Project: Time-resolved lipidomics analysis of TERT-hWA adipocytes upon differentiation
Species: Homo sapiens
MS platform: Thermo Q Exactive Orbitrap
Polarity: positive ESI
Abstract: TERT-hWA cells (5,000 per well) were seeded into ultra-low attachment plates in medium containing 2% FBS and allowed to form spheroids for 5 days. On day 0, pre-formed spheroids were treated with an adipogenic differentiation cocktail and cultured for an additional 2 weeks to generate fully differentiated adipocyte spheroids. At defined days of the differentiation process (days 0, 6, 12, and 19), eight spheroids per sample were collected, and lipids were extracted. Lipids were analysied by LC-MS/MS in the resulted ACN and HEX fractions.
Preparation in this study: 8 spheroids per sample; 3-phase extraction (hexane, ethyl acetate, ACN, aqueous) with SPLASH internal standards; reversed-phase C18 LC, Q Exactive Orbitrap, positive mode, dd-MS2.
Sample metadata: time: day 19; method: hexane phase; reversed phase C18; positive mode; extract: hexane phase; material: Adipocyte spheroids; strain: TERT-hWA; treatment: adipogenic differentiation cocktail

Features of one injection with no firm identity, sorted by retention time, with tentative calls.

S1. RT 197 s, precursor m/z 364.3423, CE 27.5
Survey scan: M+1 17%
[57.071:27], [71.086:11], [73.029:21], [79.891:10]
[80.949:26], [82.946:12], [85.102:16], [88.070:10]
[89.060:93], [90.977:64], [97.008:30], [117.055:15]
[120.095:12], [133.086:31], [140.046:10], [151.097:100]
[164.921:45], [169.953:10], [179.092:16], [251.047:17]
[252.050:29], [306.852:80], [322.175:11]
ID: Tentatively 2-[2-(2-tetradecoxyethoxy)ethoxy]ethanol, CCCCCCCCCCCCCCOCCOCCOCCO or a related isomer (C20H42O4, [M+NH4]+). Much of the strong signal is not assigned to this ion.

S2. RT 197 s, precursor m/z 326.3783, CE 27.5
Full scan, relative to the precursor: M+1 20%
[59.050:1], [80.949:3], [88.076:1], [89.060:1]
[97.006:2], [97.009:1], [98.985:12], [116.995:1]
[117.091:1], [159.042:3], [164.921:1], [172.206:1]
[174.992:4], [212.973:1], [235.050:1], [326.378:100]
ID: Low-mass fragments fit 172.206 C11H26N+, 117.091 C6H13O2+, 89.060 C4H9O2+, 88.076 C4H10NO+.

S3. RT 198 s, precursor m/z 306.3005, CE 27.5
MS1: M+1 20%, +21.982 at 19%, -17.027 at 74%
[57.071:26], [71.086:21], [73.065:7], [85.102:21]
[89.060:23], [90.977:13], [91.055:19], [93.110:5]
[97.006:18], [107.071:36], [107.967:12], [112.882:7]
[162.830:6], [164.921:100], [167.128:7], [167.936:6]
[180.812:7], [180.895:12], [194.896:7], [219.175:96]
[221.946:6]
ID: C17H40NO3+; most likely C17H36O3 as [M+NH4]+. No structure assigned. Much of the strong signal is not assigned to this ion.

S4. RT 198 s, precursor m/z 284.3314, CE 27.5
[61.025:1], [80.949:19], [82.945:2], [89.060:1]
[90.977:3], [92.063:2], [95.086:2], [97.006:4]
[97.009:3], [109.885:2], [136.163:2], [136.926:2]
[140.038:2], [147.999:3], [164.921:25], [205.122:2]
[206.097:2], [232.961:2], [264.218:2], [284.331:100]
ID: Not annotated. The spectrum may be mixed.

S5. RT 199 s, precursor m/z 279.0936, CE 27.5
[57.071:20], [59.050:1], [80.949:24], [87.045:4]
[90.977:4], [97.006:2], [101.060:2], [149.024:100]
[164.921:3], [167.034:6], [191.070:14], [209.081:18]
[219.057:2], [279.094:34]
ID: Tentative composition C18H16OP+. This spectrum alone may not be enough to confirm it. Much of the strong signal is not assigned to this ion. The spectrum may be mixed.

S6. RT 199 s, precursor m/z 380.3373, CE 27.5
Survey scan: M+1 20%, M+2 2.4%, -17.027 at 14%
[57.071:17] "C4H9+", [71.086:13] "C5H11+", [80.949:17], [89.060:100]
[90.977:28], [97.007:20], [107.071:16] "C4H11O3+", [107.967:8]
[131.049:7], [133.086:54], [149.118:10] "C7H17O3+", [151.097:7] "C6H15O4+"
[164.921:13], [180.895:8], [182.013:6], [186.041:6]
[195.123:49] "C8H19O5+", [209.061:6], [216.901:6], [223.896:6]
[240.921:6], [251.047:7], [263.716:6], [290.209:6]
[309.261:6]
ID: Tentatively 3,6,9,12-Tetraoxatetracosan-1-ol, CCCCCCCCCCCCOCCOCCOCCOCCO or a related isomer (C20H42O5, [M+NH4]+). Likely class: Organooxygen compounds.
Structure candidates for C20H42O5 [M+NH4]+, most likely first: 3,6,9,12-Tetraoxatetracosan-1-ol, CCCCCCCCCCCCOCCOCCOCCOCCO (0.58) | 2-[2-[2-(2-dodecan-2-yloxyethoxy)ethoxy]ethoxy]ethanol, CCCCCCCCCCC(C)OCCOCCOCCOCCO (0.15) | none of these (0.27)

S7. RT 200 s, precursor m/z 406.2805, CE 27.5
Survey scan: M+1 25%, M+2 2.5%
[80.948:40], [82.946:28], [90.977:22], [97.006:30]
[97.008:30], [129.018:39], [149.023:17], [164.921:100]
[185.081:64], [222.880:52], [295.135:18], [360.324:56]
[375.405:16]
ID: Tentative composition C20H40NO7+. This spectrum alone may not be enough to confirm it. Much of the strong signal is not assigned to this ion.

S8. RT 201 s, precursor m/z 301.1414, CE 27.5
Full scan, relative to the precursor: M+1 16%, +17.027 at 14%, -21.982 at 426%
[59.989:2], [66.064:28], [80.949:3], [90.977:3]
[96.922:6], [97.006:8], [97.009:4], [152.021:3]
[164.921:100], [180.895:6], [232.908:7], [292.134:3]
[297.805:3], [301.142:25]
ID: Composition C16H22NaO4+; not identified further. This ion alone may not settle the call. Much of the strong signal is not assigned to this ion.

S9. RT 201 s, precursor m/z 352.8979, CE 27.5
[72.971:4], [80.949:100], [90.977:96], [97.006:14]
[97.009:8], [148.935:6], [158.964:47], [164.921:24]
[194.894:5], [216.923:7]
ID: Reads as inorganic or metal-containing ion.

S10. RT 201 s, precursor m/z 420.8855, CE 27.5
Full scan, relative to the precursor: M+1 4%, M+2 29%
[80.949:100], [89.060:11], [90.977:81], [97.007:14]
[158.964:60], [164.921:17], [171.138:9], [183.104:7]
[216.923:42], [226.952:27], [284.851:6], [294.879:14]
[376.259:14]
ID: Reads as inorganic or metal-containing ion.

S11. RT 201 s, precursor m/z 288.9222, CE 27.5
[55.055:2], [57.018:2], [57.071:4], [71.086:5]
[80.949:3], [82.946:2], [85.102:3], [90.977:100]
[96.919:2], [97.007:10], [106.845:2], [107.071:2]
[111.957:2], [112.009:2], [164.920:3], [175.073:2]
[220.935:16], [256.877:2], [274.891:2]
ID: Reads as inorganic or metal-containing ion.

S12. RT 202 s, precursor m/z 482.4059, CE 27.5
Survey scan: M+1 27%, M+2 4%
[57.071:7] "C4H9+", [71.086:7] "C5H11+", [80.949:10], [84.000:6]
[85.102:9] "C6H13+", [87.045:17] "C4H7O2+", [89.060:100], [90.977:16]
[97.006:10], [97.008:10], [103.076:6] "C5H11O2+", [107.071:6] "C4H11O3+"
[130.086:5], [131.071:13] "C6H11O3+", [133.086:86], [149.117:13] "C7H17O3+"
[175.097:11] "C8H15O4+", [177.113:31], [193.154:4], [220.935:10]
[239.149:7] "C10H23O6+", [278.893:6], [283.176:25] "C12H27O7+", [290.819:4]
[304.314:4], [306.852:9], [308.820:5], [355.090:4]
ID: C25H56NO7+; most likely C25H52O7 as [M+NH4]+. No structure assigned. Likely class: Organooxygen compounds.
Structure candidates for C25H52O7 [M+NH4]+, most likely first: CCCCCCCCCCCCCOCCOCCOCCOCCOCCOCCO (0.27) | CCCCCCCCCCCC(C)OCCOCCOCCOCCOCCOCCO (in silico) (0.08) | none of these (0.65)

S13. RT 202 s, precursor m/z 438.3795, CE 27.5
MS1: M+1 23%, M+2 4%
[57.071:6] "C4H9+", [65.932:52], [71.086:5] "C5H11+", [80.949:11]
[85.102:5] "C6H13+", [87.045:11] "C4H7O2+", [89.060:81], [90.977:7]
[97.006:14], [98.904:4], [98.920:4], [105.999:4]
[107.071:4] "C4H11O3+", [115.986:4], [121.086:10] "C5H13O3+", [128.954:5]
[130.087:4], [131.071:12] "C6H11O3+", [133.086:100], [149.118:12] "C7H17O3+"
[151.097:5] "C6H15O4+", [164.921:16], [177.113:10], [192.114:4]
[195.123:7] "C8H19O5+", [207.123:7] "C9H19O5+", [216.923:4], [239.149:46] "C10H23O6+"
[256.296:4]
ID: C23H52NO6+; most likely C23H48O6 as [M+NH4]+. No structure assigned. Likely class: Organooxygen compounds.
Structure candidates for C23H48O6 [M+NH4]+, most likely first: 2-[2-[2-[2-(2-tridecoxyethoxy)ethoxy]ethoxy]ethoxy]ethanol, CCCCCCCCCCCCCOCCOCCOCCOCCOCCO (0.30) | CCCCCCCCCCCC(C)OCCOCCOCCOCCOCCO (in silico) (0.07) | none of these (0.63)

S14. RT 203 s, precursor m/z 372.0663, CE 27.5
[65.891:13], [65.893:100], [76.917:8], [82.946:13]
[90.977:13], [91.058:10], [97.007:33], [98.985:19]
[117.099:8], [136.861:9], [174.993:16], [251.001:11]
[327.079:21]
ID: Reads as inorganic or metal-containing ion. A better scan would help confirm this. The spectrum may be mixed.

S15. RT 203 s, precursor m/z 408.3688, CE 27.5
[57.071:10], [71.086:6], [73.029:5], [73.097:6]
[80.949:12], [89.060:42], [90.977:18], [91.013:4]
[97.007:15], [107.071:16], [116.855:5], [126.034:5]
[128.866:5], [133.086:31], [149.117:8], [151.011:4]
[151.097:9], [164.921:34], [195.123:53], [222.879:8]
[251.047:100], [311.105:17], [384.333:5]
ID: Tentative composition C22H50NO5+. Much of the strong signal is not assigned to this ion. The spectrum may be mixed.

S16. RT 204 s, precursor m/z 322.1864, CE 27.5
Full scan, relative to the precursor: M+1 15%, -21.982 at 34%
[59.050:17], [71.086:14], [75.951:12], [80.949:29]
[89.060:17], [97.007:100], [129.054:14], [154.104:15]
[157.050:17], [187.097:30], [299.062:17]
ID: Tentative composition C14H28NO7+. This spectrum alone may not be enough to confirm it. Much of the strong signal is not assigned to this ion.
